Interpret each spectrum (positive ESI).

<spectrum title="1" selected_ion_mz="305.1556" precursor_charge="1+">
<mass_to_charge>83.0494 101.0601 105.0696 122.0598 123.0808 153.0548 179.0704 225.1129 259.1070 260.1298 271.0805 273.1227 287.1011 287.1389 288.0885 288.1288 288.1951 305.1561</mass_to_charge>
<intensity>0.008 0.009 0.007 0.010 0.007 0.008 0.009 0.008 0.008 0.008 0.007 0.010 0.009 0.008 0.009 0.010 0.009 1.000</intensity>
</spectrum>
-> Ion formula C12H26NaO7+; adduct and structure open. This ion alone may not settle the call. RT = 169 s

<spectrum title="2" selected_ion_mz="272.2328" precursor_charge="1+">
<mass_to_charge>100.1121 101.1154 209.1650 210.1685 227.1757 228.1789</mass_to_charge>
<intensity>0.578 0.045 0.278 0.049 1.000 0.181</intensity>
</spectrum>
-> Candidate ion formulas, none certain: C14H30N3O2+ (score 0.53, explains 75%). The first would be C14H29N3O2 as [M+H]+. If C14H30N3O2+: fragment formulas: 227.1757 C12H23N2O2+, 209.1650 C12H21N2O+, 100.1121 C6H14N+. Precursor loses C2H7N to 227.1757. RT = 174 s

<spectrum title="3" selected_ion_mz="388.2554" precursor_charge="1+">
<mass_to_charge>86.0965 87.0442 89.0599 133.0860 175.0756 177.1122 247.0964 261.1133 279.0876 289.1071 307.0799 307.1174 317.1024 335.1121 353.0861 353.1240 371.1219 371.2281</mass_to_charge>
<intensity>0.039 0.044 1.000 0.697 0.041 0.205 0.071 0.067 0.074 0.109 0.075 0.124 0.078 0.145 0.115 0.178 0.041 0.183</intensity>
<ion>"" "C4H7O2+" "C4H9O2+" "C6H13O3+" "C11H11O2+" "C8H17O4+" "" "" "" "" "" "" "" "" "" "" "" "C16H35O9+ (loss of NH3)"</ion>
</spectrum>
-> [M+NH4]+ of C16H34O9; a weak lead is Octaethylene glycol, OCCOCCOCCOCCOCCOCCOCCOCCO or something close to it. RT = 186 s.
Candidates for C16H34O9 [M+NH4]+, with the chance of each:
  0.43 Octaethylene glycol, OCCOCCOCCOCCOCCOCCOCCOCCO
  0.57 something else

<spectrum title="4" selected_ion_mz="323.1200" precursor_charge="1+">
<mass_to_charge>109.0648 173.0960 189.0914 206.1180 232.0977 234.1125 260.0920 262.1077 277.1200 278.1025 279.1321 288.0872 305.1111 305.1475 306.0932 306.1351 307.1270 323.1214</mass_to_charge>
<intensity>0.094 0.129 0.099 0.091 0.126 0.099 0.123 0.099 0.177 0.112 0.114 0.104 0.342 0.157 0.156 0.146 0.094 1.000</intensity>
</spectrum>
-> Precursor loses NH3 to 306.0932, H2O to 305.1111, CO2 to 279.1321. RT = 171 s

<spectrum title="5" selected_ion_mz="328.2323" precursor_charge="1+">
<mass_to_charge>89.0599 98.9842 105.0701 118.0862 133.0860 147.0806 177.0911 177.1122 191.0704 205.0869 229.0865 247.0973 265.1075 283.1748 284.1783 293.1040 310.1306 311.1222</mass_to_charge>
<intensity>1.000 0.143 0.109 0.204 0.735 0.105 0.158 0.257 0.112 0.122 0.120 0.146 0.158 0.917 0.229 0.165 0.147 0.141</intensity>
<ion>"C4H9O2+" "" "C8H9+" "" "C6H13O3+ (loss of C8H21NO4)" "C10H11O+ (loss of C4H23NO6)" "C11H13O2+ (loss of C3H21NO5)" "C8H17O4+ (loss of C6H17NO3)" "" "" "" "" "" "C12H27O7+ (loss of C2H7N)" "" "" "" ""</ion>
</spectrum>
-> Best ion formula, uncertain: C14H34NO7+. This scan alone may not settle the call. RT = 171 s

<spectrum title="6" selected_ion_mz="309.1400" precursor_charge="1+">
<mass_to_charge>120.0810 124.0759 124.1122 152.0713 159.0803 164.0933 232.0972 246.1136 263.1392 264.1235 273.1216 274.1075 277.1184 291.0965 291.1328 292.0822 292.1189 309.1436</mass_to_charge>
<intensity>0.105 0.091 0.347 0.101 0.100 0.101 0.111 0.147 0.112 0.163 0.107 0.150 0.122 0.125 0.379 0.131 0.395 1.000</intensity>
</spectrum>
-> By mass alone: 152.0713 C8H10NO2+, 124.1122 C8H14N+, 120.0810 C8H10N+. RT = 172 s

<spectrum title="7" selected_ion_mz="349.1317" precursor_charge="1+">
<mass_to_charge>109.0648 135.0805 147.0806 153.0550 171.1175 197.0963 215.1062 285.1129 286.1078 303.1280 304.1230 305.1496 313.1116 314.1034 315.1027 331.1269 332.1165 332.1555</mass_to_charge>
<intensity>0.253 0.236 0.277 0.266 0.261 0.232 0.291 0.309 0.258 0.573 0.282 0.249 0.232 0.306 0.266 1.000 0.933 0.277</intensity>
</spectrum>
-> Precursor loses 2 H2O to 313.1116, CH2O2 to 303.1280. By mass alone: 171.1175 C13H15+. RT = 176 s

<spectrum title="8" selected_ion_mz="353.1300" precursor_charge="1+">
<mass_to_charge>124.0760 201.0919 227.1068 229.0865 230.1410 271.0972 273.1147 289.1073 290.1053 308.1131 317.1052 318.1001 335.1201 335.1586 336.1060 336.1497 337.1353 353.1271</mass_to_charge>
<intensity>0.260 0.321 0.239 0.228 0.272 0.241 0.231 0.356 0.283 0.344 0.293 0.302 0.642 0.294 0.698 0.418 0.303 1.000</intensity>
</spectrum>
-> Precursor loses H2O to 335.1201. RT = 179 s

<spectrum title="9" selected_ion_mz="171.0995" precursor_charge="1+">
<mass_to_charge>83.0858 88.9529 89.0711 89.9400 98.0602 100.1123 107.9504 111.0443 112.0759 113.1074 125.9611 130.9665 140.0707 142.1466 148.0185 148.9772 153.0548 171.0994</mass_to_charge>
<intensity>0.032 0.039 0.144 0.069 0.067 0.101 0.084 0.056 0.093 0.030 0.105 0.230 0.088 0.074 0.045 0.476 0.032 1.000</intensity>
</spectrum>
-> By mass alone: 113.1074 C6H13N2+. RT = 179 s

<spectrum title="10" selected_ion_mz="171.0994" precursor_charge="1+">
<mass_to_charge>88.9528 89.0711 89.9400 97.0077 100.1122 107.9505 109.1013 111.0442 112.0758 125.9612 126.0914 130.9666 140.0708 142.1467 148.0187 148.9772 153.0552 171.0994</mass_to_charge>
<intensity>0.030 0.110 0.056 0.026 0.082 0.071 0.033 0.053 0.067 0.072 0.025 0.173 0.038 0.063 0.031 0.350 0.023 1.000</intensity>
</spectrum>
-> No annotation. RT = 185 s

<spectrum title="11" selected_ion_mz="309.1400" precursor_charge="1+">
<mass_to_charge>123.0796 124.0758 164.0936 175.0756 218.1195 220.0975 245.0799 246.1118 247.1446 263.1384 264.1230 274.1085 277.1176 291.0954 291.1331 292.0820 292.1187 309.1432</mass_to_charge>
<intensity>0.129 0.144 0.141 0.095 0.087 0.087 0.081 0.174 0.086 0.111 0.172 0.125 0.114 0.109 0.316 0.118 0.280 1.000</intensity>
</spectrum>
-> Likely calcium adduct ion: CaC12H29O4S+. RT = 178 s

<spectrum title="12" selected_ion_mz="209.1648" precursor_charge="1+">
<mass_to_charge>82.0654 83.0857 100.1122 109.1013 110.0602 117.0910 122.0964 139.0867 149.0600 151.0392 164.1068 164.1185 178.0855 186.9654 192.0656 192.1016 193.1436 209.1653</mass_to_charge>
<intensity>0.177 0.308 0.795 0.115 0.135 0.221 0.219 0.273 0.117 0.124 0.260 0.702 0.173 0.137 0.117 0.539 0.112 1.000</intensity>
<ion>"C5H8N+ (loss of C7H13NO)" "C6H11+ (loss of C6H10N2O)" "C6H14N+ (loss of C6H7NO)" "C8H13+ (loss of C4H8N2O)" "C6H8NO+ (loss of C6H13N)" "" "C8H12N+ (loss of C4H9NO)" "C7H11N2O+ (loss of C5H10)" "" "" "C10H14NO+ (loss of C2H7N)" "C11H16O+•" "" "" "" "" "" "C12H21N2O+ precursor"</ion>
</spectrum>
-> Best ion formula, uncertain: C12H21N2O+. RT = 177 s

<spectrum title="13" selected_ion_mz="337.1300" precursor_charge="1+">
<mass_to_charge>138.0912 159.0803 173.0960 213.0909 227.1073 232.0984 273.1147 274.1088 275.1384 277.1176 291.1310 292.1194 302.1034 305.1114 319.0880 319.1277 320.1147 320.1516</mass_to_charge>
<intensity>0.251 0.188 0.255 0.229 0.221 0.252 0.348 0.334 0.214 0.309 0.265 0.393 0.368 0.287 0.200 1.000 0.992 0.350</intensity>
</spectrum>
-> Likely metal adduct ion. RT = 177 s

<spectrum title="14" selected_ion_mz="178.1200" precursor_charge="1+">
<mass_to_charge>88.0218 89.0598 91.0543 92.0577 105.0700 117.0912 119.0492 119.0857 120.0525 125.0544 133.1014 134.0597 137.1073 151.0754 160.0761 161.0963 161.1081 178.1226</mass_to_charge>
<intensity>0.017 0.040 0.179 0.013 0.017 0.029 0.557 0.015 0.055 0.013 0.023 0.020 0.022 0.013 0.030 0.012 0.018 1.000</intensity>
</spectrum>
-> By mass alone: 89.0598 C4H9O2+. RT = 180 s

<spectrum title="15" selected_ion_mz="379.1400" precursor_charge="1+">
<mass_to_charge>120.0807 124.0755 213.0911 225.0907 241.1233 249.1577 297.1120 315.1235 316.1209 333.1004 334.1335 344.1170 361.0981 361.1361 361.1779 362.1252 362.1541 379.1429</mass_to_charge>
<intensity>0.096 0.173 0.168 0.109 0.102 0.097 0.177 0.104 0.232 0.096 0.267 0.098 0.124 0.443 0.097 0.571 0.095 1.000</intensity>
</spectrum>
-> Precursor loses C2H6O to 333.1004, CH2O2 + H2O to 315.1235. By mass alone: 120.0807 C8H10N+. RT = 170 s

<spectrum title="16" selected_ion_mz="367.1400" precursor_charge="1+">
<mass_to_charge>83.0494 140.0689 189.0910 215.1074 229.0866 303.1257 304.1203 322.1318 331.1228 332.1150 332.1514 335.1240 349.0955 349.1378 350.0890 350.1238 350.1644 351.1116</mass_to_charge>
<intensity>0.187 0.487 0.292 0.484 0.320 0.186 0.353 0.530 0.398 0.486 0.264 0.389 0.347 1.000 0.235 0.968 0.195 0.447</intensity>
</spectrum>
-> Precursor loses CH2O2 + H2O to 303.1257. RT = 174 s

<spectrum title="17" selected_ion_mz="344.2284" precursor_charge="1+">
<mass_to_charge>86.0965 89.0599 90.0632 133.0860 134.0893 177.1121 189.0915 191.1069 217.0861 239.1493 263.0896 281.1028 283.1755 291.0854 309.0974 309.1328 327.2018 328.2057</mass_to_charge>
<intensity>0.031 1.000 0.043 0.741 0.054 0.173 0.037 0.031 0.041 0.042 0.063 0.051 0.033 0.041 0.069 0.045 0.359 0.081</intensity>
<ion>"" "C4H9O2+" "" "C6H13O3+" "" "C8H17O4+ (loss of C6H17NO4)" "" "" "" "C10H23O6+ (loss of C4H11NO2)" "" "" "" "" "" "" "C14H31O8+ (loss of NH3)" ""</ion>
</spectrum>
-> [M+NH4]+ of C14H30O8; probably heptaethylene glycol, OCCOCCOCCOCCOCCOCCOCCO or a near isomer. RT = 178 s.
Candidates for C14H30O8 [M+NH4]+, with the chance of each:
  0.14 heptaethylene glycol, OCCOCCOCCOCCOCCOCCOCCO
  0.86 something else

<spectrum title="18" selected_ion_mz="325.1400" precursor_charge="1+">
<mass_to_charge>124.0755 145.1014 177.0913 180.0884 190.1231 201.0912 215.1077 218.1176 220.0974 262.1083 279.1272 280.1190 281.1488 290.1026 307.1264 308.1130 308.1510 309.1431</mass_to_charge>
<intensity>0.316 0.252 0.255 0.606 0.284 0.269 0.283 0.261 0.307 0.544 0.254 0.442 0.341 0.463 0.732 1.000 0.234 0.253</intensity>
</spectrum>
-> Precursor loses NH3 to 308.1130, H2O + NH3 to 290.1026, CH3NO to 280.1190. By mass alone: 145.1014 C11H13+. RT = 182 s

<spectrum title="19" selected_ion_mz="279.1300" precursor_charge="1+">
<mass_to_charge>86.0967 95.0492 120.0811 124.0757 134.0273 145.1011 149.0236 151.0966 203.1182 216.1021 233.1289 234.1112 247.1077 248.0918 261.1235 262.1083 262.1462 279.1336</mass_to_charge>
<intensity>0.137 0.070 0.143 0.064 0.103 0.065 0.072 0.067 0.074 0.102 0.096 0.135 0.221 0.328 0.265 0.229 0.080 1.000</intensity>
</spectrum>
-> Likely calcium adduct ion: CaC11H27O3S+. RT = 180 s

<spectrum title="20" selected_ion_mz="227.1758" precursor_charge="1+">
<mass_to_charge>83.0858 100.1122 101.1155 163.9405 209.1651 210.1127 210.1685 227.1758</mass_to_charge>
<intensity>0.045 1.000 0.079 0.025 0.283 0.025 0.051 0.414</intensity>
<ion>"C6H11+ (loss of C6H12N2O2)" "C6H14N+ (loss of C6H9NO2)" "" "" "C12H21N2O+ (loss of H2O)" "" "" "C12H23N2O2+ precursor"</ion>
</spectrum>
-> Likely formula C12H22N2O2 ([M+H]+, ion C12H23N2O2+). RT = 181 s.
Candidates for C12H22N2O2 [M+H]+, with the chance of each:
  0.53 1,8-diazacyclotetradecane-2,7-dione, O=C1CCCCC(=O)NCCCCCCN1
  0.47 something else

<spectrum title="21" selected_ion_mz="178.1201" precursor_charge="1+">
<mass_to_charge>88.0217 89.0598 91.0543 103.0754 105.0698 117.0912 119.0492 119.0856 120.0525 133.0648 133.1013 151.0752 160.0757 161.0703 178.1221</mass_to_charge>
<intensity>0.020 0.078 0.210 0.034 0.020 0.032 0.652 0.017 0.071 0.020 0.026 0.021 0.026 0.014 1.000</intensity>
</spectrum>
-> By mass alone: 89.0598 C4H9O2+. RT = 174 s

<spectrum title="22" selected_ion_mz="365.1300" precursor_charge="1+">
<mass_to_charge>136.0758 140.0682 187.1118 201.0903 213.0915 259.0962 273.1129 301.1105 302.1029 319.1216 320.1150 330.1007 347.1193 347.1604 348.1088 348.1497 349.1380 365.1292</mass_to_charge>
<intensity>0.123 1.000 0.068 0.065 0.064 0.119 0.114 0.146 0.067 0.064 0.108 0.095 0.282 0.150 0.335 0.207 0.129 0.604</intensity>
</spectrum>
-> Likely metal adduct ion. RT = 175 s

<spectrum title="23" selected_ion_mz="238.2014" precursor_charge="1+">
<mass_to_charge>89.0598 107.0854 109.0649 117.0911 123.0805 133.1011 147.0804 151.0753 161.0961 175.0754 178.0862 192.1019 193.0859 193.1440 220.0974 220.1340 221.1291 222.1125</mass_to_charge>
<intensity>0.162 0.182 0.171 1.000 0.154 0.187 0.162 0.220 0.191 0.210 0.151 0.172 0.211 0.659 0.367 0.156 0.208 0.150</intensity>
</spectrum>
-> Best ion formula, uncertain: C11H28NO4+. This spectrum alone may not be enough to confirm it. RT = 184 s

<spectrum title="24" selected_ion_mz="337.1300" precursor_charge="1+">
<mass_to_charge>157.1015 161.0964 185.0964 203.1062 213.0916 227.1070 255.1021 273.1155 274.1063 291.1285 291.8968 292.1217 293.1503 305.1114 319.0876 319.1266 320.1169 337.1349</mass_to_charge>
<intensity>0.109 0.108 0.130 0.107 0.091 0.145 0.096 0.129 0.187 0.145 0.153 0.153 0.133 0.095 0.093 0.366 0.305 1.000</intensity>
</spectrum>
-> Likely metal adduct ion. RT = 184 s

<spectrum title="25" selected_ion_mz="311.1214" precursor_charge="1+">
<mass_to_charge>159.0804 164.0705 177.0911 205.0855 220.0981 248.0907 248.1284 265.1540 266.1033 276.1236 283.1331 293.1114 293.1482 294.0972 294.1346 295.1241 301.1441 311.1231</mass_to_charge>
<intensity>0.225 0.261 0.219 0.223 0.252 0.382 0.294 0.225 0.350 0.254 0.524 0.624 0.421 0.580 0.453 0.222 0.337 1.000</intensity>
<ion>"C11H11O+ (loss of C3H8N2O5)" "C9H10NO2+ (loss of C5H9NO4)" "C11H13O2+ (loss of C3H6N2O4)" "C12H13O3+ (loss of C2H6N2O3)" "C12H14NO3+ (loss of C2H5NO3)" "C13H14NO4+ (loss of CH5NO2)" "" "" "C13H16NO5+ (loss of CH3NO)" "" "" "C14H17N2O5+ (loss of H2O)" "" "C14H16NO6+ (loss of NH3)" "" "" "" "C14H19N2O6+ precursor"</ion>
</spectrum>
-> Best ion formula, uncertain: C14H19N2O6+. This scan alone may not settle the call. RT = 172 s

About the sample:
Source given for the study: environmental samples
Acquired on: Q Exactive
Preparation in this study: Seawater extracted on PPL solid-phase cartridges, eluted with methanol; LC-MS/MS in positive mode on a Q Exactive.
This injection: method: positive mode; material: seawater dissolved organic matter; extract: PPL solid-phase extraction
Title: Marine DOM Hawaii K-Bay Survey
Tags: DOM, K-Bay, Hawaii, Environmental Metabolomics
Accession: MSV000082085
